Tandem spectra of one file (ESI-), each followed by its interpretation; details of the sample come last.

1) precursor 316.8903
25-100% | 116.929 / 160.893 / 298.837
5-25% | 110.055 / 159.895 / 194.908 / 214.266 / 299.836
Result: Reads as inorganic or metal-containing ion. Retention time: 0.7 min. CE 30.

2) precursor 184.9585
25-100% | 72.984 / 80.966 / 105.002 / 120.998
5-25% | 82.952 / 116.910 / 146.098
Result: Ion formula C3H5O5S2-; adduct and structure open. Retention time: 0.7 min. CE 30.
Peaks: m/z 105.002 C3H5O2S- (SO3 lost); m/z 80.966 HO3S-
Candidates for C3H8O6S2 [M-H-H2O]-, with the chance of each: Eprodisate, O=S(=O)(O)CCCS(=O)(=O)O: 30%; something else: 70%

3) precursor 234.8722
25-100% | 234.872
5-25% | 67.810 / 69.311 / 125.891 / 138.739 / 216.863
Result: Reads as inorganic or metal-containing ion. A better scan would help confirm this. Retention time: 0.7 min. CE 30.

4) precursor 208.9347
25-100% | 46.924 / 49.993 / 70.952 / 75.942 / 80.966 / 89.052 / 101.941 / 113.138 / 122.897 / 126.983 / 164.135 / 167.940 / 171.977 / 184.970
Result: Reads as inorganic or metal-containing ion. Retention time: 0.7 min. CE 30.

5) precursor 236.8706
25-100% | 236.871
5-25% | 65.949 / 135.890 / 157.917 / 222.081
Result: Reads as inorganic or metal-containing ion. Retention time: 0.7 min. CE 30.

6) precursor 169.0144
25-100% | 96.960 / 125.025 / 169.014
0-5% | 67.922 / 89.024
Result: Likely formula C7H6O5 ([M-H]-, ion C7H5O5-). Retention time: 0.7 min. CE 30.
Peaks: m/z 169.014 C7H5O5- precursor; m/z 125.025 C6H5O3- (CO2 lost)
Candidates for C7H6O5 [M-H]-, with the chance of each: Phloroglucinol carboxylic acid, O=C(O)c1c(O)cc(O)cc1O: 15%; Gallic acid, O=C(O)c1cc(O)c(O)c(O)c1: 14%; 5-hydroxy-2-methyl-4-oxopyran-3-carboxylic acid, Cc1occ(O)c(=O)c1C(=O)O: 4%; something else: 67%

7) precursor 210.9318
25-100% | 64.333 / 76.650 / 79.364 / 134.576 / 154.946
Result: Reads as inorganic or metal-containing ion. A better scan would help confirm this. Retention time: 0.7 min. CE 30.

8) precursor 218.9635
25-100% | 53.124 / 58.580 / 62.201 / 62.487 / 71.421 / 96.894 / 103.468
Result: Reads as inorganic or metal-containing ion. A better scan would help confirm this. Retention time: 0.7 min. CE 30.

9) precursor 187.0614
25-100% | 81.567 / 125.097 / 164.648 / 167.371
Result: Ion formula C8H11O5-; adduct and structure open. A better scan would help confirm this. Much of the strong signal is not assigned to this ion. Retention time: 0.7 min. CE 30.

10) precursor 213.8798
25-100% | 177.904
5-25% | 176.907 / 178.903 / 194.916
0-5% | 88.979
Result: Reads as inorganic or metal-containing ion. Retention time: 0.7 min. CE 30.

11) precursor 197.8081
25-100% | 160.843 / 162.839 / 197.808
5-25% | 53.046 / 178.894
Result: Reads as inorganic or metal-containing ion. A better scan would help confirm this. Retention time: 0.7 min. CE 30.

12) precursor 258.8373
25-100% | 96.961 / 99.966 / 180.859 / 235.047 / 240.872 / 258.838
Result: Reads as inorganic or metal-containing ion. Retention time: 0.7 min. CE 30.

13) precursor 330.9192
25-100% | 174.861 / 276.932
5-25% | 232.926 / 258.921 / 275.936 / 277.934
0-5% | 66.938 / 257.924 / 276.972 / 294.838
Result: Reads as inorganic or metal-containing ion. Retention time: 0.7 min. CE 30.

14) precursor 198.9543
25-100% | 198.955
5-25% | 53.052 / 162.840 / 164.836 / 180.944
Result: Reads as inorganic or metal-containing ion. Retention time: 0.7 min. CE 30.

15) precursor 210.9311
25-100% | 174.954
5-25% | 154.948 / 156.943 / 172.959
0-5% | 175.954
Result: Reads as inorganic or metal-containing ion. Retention time: 0.7 min. CE 30.

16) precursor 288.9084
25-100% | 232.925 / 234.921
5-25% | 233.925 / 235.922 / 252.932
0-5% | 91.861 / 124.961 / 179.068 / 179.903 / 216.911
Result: Reads as inorganic or metal-containing ion. Retention time: 0.7 min. CE 30.

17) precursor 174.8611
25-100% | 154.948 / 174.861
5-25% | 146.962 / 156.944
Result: Reads as inorganic or metal-containing ion. Retention time: 0.7 min. CE 30.

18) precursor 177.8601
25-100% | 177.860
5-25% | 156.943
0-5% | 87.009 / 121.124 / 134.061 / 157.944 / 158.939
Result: Reads as inorganic or metal-containing ion. Retention time: 0.7 min. CE 30.

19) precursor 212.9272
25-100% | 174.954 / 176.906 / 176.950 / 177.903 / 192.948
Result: Reads as inorganic or metal-containing ion. Retention time: 0.7 min. CE 30.

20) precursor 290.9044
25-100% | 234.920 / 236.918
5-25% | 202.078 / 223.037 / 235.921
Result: Reads as inorganic or metal-containing ion. Retention time: 0.7 min. CE 30.

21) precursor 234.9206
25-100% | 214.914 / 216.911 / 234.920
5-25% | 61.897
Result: Reads as inorganic or metal-containing ion. A better scan would help confirm this. Retention time: 0.7 min. CE 30.

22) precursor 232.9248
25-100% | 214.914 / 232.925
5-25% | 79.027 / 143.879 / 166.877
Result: Reads as inorganic or metal-containing ion. Retention time: 0.8 min. CE 30.

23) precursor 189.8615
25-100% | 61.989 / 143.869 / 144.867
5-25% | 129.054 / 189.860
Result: Reads as inorganic or metal-containing ion. Retention time: 0.8 min. CE 30.

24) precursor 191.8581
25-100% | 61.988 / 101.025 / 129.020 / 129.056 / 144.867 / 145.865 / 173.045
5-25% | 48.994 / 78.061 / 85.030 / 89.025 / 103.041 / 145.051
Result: No formula scored well. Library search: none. Retention time: 0.8 min. CE 30.

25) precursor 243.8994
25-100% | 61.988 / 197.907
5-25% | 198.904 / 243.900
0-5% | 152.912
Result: Reads as inorganic or metal-containing ion. Retention time: 0.8 min. CE 30.

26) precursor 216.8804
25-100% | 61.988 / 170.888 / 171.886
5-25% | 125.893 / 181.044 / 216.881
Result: Reads as inorganic or metal-containing ion. Retention time: 0.8 min. CE 30.

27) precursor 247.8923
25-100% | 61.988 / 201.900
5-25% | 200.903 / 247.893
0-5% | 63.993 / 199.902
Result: Reads as inorganic or metal-containing ion. Retention time: 0.8 min. CE 30.

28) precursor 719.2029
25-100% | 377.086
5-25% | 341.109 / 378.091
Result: Tentative formulas, best first: C34H39O15S-, score 0.11; C37H36ClN2O11-, score 0.08. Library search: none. Retention time: 0.8 min. CE 30.

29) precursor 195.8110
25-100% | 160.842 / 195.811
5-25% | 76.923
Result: Reads as inorganic or metal-containing ion. A better scan would help confirm this. Retention time: 0.8 min. CE 30.

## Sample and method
MS platform: Thermo Orbitrap Exploris 120
Run details: method: negative ion mode; material: sterilized milk culture; treatment: thermophilic isolate inoculated, 55 C for 48 hours; strain: isolate ER1; group: thermophile; chromatography: Reversed phase; ACQUITY UPLC HSS T3 (150 x 2.1mm,1.8um)
Dataset: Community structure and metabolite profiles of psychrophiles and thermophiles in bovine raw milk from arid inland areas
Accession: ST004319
